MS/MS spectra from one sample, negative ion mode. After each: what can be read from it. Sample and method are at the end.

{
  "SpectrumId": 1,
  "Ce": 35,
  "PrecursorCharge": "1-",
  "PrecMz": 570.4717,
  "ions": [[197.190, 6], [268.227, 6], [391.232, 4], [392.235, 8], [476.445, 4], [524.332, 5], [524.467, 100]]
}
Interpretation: Losses from the precursor: CH2O2 to 524.467. Fragments: 524.467 C32H62NO4-, 476.445 C31H58NO2-, 268.227 C16H30NO2-, 197.190 C13H25O-. Ion formula probably C33H64NO6-. Retention time: 6.3 min.

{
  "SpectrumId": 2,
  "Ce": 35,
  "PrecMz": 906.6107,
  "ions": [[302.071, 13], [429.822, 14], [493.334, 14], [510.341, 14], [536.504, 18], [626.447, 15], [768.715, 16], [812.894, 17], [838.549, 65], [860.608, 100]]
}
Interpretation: Ion formula probably C47H88NO15-. A better scan would help confirm this. Retention time: 6.3 min.

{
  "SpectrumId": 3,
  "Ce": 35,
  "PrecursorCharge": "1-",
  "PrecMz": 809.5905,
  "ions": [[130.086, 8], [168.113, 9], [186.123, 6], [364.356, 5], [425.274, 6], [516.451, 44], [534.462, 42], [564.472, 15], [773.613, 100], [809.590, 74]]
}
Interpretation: Losses from the precursor: HCl to 773.613. Retention time: 6.5 min.

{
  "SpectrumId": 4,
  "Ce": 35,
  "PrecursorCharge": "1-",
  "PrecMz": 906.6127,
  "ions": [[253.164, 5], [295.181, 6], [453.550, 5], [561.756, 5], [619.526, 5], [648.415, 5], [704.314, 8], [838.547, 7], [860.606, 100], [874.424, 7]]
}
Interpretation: Losses from the precursor: CH2O2 to 860.606. Ion formula probably C47H88NO15-. A better scan would help confirm this. Retention time: 6.4 min.

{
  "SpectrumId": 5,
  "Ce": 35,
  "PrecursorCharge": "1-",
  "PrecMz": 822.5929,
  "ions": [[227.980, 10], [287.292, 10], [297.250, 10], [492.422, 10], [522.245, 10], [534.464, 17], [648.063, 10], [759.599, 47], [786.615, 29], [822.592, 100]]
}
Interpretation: Losses from the precursor: HCl to 786.615. Retention time: 6.3 min.

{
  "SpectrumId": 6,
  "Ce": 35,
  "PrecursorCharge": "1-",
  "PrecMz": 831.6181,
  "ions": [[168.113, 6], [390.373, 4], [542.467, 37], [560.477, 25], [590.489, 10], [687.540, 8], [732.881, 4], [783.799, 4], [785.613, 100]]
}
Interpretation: Losses from the precursor: CH2O2 to 785.613. Retention time: 6.5 min.

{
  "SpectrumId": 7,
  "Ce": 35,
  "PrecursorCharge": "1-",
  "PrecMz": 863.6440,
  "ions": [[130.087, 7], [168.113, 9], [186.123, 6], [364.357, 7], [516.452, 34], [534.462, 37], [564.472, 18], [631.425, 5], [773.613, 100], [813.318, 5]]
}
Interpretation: Unknown. Retention time: 6.5 min.

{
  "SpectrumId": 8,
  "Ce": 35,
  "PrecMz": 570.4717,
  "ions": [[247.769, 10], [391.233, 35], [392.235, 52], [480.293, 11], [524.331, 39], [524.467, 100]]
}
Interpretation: Ion formula probably C33H64NO6-. Some main peaks are unassigned, so the spectrum may be mixed. Retention time: 6.4 min.

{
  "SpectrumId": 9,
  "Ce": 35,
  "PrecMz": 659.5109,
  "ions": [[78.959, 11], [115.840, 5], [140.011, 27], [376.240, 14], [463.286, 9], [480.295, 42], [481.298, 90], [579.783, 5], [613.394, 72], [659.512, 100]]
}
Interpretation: Assigned ions: 140.011 C2H7NO4P-, 78.959 O3P-. Ion formula probably C36H72N2O6P-. Some main peaks are unassigned, so the spectrum may be mixed. The spectrum may be mixed. Retention time: 6.5 min.

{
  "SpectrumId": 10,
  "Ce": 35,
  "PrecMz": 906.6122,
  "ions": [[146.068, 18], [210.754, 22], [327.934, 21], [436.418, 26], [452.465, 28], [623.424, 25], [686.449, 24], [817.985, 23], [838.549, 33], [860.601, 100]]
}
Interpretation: Losses from the precursor: C5H8 to 838.549. Ion formula probably C47H88NO15-. A better scan would help confirm this. Retention time: 6.5 min.

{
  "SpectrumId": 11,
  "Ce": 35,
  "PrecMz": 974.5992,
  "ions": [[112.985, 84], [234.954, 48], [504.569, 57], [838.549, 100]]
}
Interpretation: Ion formula probably C48H89NNaO17-. Another ion of the same compound would help confirm this. Retention time: 6.4 min.

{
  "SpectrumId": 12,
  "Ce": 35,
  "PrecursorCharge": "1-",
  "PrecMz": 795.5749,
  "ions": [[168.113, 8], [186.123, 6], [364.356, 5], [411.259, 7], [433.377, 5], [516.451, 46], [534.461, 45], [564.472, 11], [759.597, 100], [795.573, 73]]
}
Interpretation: Losses from the precursor: HCl to 759.597. Retention time: 6.3 min.

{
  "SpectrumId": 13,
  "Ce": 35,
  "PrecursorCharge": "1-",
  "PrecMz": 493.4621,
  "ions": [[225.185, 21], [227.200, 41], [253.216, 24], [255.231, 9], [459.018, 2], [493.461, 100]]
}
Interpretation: Peaks explained: 253.216 C16H29O2-, 227.200 C14H27O2-. Ion formula probably C32H61O3-. Retention time: 6.5 min.
Structure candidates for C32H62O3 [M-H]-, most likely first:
- [(Z,12R)-12-hydroxyoctadec-9-enyl] tetradecanoate, CCCCCCCCCCCCCC(=O)OCCCCCCCCC=CCC(O)CCCCCC (42%)
- 14-hydroxytetradecyl (Z)-octadec-9-enoate, CCCCCCCCC=CCCCCCCCC(=O)OCCCCCCCCCCCCCCO (4%)
- something else (54%)

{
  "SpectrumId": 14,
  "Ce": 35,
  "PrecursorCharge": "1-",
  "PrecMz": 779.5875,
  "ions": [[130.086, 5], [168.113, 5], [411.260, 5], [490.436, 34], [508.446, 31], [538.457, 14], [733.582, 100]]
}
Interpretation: Losses from the precursor: CH2O2 to 733.582. Retention time: 6.4 min.

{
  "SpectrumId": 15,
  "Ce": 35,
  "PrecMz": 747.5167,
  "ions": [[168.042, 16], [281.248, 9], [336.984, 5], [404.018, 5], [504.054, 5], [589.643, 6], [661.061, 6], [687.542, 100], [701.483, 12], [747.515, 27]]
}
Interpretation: Composition C40H76O10P-; not identified further. A better scan would help confirm this. The spectrum may be mixed. Retention time: 6.3 min.

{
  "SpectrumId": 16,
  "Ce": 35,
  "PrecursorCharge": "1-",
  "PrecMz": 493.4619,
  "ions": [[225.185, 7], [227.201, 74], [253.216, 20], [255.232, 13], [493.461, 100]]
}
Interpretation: Fragments: 255.232 C16H31O2-, 253.216 C16H29O2-, 227.201 C14H27O2-, 225.185 C14H25O2-. Ion formula probably C32H61O3-. Retention time: 6.4 min.
Structure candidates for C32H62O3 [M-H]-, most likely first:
- [(Z,12R)-12-hydroxyoctadec-9-enyl] tetradecanoate, CCCCCCCCCCCCCC(=O)OCCCCCCCCC=CCC(O)CCCCCC (42%)
- 14-hydroxytetradecyl (Z)-octadec-9-enoate, CCCCCCCCC=CCCCCCCCC(=O)OCCCCCCCCCCCCCCO (4%)
- something else (54%)

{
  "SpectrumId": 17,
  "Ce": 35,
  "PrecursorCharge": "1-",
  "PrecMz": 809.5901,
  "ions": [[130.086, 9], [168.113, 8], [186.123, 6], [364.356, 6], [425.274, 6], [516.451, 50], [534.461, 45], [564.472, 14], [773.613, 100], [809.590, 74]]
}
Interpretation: Losses from the precursor: HCl to 773.613. Retention time: 6.6 min.

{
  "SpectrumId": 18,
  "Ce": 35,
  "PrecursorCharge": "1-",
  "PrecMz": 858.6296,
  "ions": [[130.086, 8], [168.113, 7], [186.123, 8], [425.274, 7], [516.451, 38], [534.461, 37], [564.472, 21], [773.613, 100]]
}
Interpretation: Unassigned. Retention time: 6.5 min.

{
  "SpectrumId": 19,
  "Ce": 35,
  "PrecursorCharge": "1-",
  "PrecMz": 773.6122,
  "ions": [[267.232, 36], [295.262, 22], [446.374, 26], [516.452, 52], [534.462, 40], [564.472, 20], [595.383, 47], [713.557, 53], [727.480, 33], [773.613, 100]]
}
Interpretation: No confident match or formula. Retention time: 6.5 min.

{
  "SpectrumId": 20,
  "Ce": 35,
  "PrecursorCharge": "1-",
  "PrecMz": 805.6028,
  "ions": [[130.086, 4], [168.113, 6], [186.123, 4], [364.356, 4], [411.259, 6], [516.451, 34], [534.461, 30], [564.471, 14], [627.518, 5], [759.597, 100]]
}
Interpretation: Losses from the precursor: CH2O2 to 759.597. Ion formula probably C45H81N4O8-. Retention time: 6.4 min.

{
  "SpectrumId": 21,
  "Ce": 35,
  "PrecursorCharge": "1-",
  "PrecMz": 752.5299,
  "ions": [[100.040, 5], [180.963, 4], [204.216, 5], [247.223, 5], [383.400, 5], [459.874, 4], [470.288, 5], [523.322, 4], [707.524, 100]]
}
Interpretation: Composition C42H74NO10-; not identified further. A better scan would help confirm this. Some main peaks are unassigned, so the spectrum may be mixed. Retention time: 6.3 min.

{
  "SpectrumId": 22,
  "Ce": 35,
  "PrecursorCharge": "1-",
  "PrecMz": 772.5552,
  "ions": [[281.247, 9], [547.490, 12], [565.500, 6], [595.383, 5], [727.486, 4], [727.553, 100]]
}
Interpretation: Assigned ions: 547.490 C32H67O6-, 281.247 C18H33O2-. Composition C42H78NO11-; not identified further. Some main peaks are unassigned, so the spectrum may be mixed. Retention time: 6.3 min.

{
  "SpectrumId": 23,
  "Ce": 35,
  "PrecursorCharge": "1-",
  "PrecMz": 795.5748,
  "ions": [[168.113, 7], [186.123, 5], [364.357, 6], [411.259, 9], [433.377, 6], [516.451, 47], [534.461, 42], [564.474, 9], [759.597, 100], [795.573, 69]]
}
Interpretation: Losses from the precursor: HCl to 759.597. Retention time: 6.4 min.

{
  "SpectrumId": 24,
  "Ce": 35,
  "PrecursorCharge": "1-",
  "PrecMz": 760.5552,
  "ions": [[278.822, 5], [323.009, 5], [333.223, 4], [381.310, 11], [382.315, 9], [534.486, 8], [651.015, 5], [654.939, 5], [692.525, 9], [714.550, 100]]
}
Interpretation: Main product ions: 714.550 C40H76NO9-, 534.486 C34H64NO3-. Ion formula probably C41H78NO11-. Retention time: 6.6 min.

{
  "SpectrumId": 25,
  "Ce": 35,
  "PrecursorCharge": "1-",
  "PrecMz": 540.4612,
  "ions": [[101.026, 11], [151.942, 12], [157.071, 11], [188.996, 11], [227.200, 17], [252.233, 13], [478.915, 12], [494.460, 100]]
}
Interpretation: Main product ions: 252.233 C16H30NO-, 227.200 C14H27O2-. Ion formula probably C32H62NO5-. Retention time: 6.3 min.

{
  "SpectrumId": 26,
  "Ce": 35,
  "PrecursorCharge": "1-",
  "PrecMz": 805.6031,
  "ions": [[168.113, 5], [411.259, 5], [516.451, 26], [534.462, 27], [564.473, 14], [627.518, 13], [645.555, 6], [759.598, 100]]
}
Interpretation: Losses from the precursor: CH2O2 to 759.598. Fragment formulas: 759.598 C44H79N4O6-, 564.473 C33H62N3O4-, 534.462 C32H60N3O3-, 516.451 C32H58N3O2-. Ion formula probably C45H81N4O8-. Retention time: 6.4 min.

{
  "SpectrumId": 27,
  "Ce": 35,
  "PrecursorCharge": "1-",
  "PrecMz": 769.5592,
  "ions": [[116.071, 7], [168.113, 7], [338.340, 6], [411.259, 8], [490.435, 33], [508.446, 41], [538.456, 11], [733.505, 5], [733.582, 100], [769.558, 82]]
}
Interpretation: Losses from the precursor: HCl to 733.582. Retention time: 6.3 min.

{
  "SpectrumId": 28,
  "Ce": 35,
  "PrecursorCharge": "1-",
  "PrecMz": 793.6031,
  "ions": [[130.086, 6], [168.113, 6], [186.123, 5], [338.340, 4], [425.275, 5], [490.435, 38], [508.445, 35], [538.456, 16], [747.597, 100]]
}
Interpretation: Losses from the precursor: CH2O2 to 747.597. Ion formula probably C42H86N2O9P-. A better scan would help confirm this. Retention time: 6.5 min.

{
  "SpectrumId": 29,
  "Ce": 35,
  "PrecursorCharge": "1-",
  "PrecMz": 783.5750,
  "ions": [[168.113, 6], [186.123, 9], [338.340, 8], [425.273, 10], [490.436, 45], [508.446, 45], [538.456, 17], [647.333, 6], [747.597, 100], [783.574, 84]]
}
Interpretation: Losses from the precursor: HCl to 747.597. Retention time: 6.5 min.

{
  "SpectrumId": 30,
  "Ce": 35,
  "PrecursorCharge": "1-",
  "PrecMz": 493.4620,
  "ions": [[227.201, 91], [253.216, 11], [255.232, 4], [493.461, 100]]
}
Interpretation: Fragments: 255.232 C16H31O2-, 253.216 C16H29O2-, 227.201 C14H27O2-. Ion formula probably C32H61O3-. Retention time: 6.3 min.
Structure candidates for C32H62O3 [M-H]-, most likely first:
- [(Z,12R)-12-hydroxyoctadec-9-enyl] tetradecanoate, CCCCCCCCCCCCCC(=O)OCCCCCCCCC=CCC(O)CCCCCC (42%)
- 14-hydroxytetradecyl (Z)-octadec-9-enoate, CCCCCCCCC=CCCCCCCCC(=O)OCCCCCCCCCCCCCCO (4%)
- something else (54%)

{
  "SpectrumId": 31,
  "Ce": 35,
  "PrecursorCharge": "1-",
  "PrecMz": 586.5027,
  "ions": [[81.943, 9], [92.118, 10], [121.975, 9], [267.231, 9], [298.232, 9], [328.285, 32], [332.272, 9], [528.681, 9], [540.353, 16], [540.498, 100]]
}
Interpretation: Main product ions: 540.498 C33H66NO4-, 328.285 C19H38NO3-, 267.231 C17H31O2-. Ion formula probably C34H68NO6-. Retention time: 6.5 min.

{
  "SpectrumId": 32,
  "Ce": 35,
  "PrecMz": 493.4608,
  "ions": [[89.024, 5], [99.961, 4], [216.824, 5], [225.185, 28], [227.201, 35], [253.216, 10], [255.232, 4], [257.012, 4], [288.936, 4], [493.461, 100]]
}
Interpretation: Peaks explained: 253.216 C16H29O2-, 227.201 C14H27O2-, 225.185 C14H25O2-. Ion formula probably C32H61O3-. Retention time: 6.6 min.
Structure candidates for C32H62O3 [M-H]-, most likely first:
- [(Z,12R)-12-hydroxyoctadec-9-enyl] tetradecanoate, CCCCCCCCCCCCCC(=O)OCCCCCCCCC=CCC(O)CCCCCC (42%)
- 14-hydroxytetradecyl (Z)-octadec-9-enoate, CCCCCCCCC=CCCCCCCCC(=O)OCCCCCCCCCCCCCCO (4%)
- something else (54%)

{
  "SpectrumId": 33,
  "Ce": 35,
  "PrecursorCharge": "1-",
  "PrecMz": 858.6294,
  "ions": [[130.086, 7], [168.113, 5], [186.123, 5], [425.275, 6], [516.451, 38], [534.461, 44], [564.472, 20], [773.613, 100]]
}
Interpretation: Not annotated. Retention time: 6.6 min.

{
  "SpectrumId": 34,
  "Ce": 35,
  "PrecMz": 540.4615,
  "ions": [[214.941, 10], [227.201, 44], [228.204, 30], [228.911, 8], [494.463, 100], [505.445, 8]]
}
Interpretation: Ion formula probably C32H62NO5-. Retention time: 6.3 min.

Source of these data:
Sample origin: Homo sapiens
Mass spectrometer: Obitrap ID-X Tribrid
Time: 872 days post-mortem
Decomposition stage: Skeletonised
Method: HILIC, negative ESI, metabolomics
Material: tibial bone
Clinical group: deceased body donor
Project: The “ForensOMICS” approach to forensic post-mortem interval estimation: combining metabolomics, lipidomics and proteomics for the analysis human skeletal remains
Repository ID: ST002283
